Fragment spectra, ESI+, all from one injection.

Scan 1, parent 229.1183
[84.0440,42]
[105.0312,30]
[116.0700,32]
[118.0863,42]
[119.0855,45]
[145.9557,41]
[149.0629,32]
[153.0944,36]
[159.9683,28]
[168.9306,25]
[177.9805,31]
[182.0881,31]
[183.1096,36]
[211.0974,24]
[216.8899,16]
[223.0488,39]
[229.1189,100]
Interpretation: Ion formula C10H17N2O4+; adduct and structure open. This scan alone may not settle the call. Retention time: 1.7 min.

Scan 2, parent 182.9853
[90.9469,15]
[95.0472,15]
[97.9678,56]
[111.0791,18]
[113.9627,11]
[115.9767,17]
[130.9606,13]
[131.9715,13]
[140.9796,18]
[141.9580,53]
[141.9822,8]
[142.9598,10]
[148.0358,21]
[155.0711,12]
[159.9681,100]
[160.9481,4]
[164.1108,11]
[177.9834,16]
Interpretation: Likely inorganic or metal-containing ion. Retention time: 1.4 min.

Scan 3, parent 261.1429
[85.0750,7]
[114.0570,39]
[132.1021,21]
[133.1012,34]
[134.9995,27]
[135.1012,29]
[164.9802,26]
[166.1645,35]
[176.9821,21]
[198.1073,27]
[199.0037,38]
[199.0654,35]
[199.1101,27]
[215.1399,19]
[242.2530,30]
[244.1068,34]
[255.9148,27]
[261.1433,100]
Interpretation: Ion formula C11H21N2O5+; adduct and structure open. This scan alone may not settle the call. Much of the strong signal is not assigned to this ion. Retention time: 1.6 min.

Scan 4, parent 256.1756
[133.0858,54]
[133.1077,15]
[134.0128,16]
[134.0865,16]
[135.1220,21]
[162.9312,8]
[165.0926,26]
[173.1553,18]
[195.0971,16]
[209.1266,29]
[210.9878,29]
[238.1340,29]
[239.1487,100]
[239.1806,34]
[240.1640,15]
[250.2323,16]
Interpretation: Ion formula C10H26NO6+; adduct and structure open. This scan alone may not settle the call. Retention time: 1.9 min.

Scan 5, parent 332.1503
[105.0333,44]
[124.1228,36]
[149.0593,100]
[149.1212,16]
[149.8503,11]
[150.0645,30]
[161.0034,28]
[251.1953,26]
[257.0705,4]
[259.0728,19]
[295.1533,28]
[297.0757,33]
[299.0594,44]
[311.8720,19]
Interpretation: Ion formula C18H22NO5+; adduct and structure open. This scan alone may not settle the call. Much of the strong signal is not assigned to this ion. Retention time: 1.8 min.

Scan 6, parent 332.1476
[149.0605,100] <C9H9O2+>
[149.9379,8]
[150.0596,28]
[151.0963,21] <C6H15O4+>
[151.9846,12]
[197.1376,26]
[209.1207,41]
[238.0817,34]
[268.8714,22]
[276.8935,9]
[277.0986,23]
[285.0637,28]
[290.8827,28]
[294.9859,34]
[315.1241,21] <C18H19O5+>
Interpretation: Ion formula C18H22NO5+; adduct and structure open. This scan alone may not settle the call. Retention time: 1.7 min.

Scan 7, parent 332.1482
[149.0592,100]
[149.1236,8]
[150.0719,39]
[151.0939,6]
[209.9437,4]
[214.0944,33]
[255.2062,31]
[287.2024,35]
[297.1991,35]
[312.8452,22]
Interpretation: Ion formula C18H22NO5+; adduct and structure open. This scan alone may not settle the call. Much of the strong signal is not assigned to this ion. Retention time: 1.8 min.

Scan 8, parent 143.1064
[95.0840,30] <C7H11+>
[107.0835,32]
[108.0846,30]
[125.0956,58] <C8H13O+>
[143.1064,100] <C8H15O2+ (precursor)>
Interpretation: Ion C8H15O2+, likely [M+H]+ of C8H14O2; structure open. Retention time: 1.7 min.
Chance of each structure for C8H14O2 [M+H]+: 4-prop-1-en-2-yloxan-2-ol, C=C(C)C1CCOC(O)C1 (0.09); 1-ethyl-2-oxabicyclo[2.2.1]heptan-7-ol, CCC12CCC(CO1)C2O (0.06); (1-methyl-2-oxabicyclo[2.2.1]heptan-4-yl)methanol, CC12CCC(CO)(CO1)C2 (0.06); (4-methyl-7-oxabicyclo[2.2.1]heptan-1-yl)methanol, CC12CCC(CO)(CC1)O2 (0.04); something else (0.75)

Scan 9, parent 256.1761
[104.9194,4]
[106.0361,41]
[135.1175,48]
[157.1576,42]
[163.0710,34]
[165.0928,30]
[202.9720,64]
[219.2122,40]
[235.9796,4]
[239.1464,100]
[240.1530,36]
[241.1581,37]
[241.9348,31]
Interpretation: Ion formula C10H26NO6+; adduct and structure open. This scan alone may not settle the call. Much of the strong signal is not assigned to this ion. Retention time: 2.0 min.

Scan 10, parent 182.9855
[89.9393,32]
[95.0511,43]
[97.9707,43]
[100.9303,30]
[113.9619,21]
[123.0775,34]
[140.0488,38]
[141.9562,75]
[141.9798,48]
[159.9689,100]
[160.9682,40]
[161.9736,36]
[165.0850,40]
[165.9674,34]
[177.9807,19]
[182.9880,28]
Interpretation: Likely inorganic or metal-containing ion. This scan alone may not settle the call. Retention time: 1.4 min.

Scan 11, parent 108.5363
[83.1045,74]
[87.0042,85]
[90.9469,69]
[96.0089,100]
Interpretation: Likely inorganic or metal-containing ion. This scan alone may not settle the call. Retention time: 1.3 min.

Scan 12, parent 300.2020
[89.0580,8]
[90.0608,6]
[107.0620,5]
[133.0879,25]
[135.1197,6]
[137.0573,4]
[177.1140,8]
[187.0982,5]
[233.0114,6]
[239.1501,6] <C10H23O6+>
[271.7739,5]
[276.0245,7]
[279.2672,5]
[283.1764,100] <C12H27O7+>
[283.2084,9]
[284.1779,18]
[285.1858,5]
[300.1997,7] <C12H30NO7+ (precursor)>
Interpretation: Best ion formula, uncertain: C12H30NO7+. Another ion of the same compound would help confirm this. Retention time: 2.2 min.

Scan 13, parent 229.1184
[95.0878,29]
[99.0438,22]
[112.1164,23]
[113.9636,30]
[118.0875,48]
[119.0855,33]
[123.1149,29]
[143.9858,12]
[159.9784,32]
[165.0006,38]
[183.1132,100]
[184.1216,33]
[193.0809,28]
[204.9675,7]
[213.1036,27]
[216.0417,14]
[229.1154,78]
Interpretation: Mass differences fit CH2O2 to 183.1132. Small ions: 119.0855 C9H11+, 118.0875 C5H12NO2+. Retention time: 1.7 min.

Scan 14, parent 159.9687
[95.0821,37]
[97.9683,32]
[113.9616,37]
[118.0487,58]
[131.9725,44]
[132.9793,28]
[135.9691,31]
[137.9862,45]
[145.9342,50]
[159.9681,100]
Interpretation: Best ion formula, uncertain: C4H2NO4S+. This scan alone may not settle the call. Retention time: 1.6 min.

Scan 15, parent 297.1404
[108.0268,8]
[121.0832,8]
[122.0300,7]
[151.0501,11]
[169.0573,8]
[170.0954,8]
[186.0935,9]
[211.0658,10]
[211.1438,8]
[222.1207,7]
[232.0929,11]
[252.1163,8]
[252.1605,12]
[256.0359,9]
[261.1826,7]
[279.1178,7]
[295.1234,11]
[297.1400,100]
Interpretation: Best ion formula, uncertain: C12H22N2NaO5+. This scan alone may not settle the call. Retention time: 2.1 min.

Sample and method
Organism: Homo sapiens
MS platform: maXis
Time: week 8
Material: skin swab, Armpit
Clinical group: healthy
Treatment: personal products resumed
Method: C18 positive ESI, maXis Q-TOF
Data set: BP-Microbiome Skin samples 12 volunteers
